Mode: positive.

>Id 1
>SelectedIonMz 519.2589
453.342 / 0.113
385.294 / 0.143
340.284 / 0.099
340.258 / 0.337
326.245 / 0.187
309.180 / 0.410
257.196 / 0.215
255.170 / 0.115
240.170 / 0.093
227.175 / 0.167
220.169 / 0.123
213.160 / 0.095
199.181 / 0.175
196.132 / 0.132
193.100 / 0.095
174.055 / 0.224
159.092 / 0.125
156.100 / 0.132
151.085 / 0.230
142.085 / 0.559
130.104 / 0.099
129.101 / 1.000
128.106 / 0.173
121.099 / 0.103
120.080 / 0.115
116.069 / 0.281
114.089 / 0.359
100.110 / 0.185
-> By mass alone: 116.069 C5H10NO2+, 100.110 C6H14N+. No confident formula. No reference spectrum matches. Eluted at 447 s.

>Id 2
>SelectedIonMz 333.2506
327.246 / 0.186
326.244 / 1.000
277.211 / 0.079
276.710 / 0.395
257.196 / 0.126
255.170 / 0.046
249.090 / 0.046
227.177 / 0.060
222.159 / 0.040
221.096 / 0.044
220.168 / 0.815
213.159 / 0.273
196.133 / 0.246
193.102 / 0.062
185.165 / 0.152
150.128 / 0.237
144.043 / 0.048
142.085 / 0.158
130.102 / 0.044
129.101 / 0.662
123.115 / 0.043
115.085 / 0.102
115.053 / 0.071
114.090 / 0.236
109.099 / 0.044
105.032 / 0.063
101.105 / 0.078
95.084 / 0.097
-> By mass alone: 115.085 C5H11N2O+, 101.105 C5H13N2+. No confident formula. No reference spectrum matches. Eluted at 449 s.

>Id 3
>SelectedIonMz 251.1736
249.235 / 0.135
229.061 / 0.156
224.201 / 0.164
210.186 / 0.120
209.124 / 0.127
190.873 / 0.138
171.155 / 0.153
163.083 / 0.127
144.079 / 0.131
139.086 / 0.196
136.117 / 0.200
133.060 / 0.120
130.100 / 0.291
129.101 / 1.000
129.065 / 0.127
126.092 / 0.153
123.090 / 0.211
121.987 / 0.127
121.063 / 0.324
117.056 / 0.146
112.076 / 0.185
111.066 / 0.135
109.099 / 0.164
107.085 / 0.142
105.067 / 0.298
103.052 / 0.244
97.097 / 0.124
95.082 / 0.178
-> Neutral losses: C3H6 to 209.124. By mass alone: 112.076 C6H10NO+, 107.085 C8H11+. Ranked ion formulas (unconfirmed): C14H23N2O2+, score 0.23. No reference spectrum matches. Eluted at 450 s.

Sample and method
Species: Xenorhabdus
MS platform: impact
Preparation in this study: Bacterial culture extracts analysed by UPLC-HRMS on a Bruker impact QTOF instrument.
Study: Xenorhabdus Photorhabdus GoetheUni
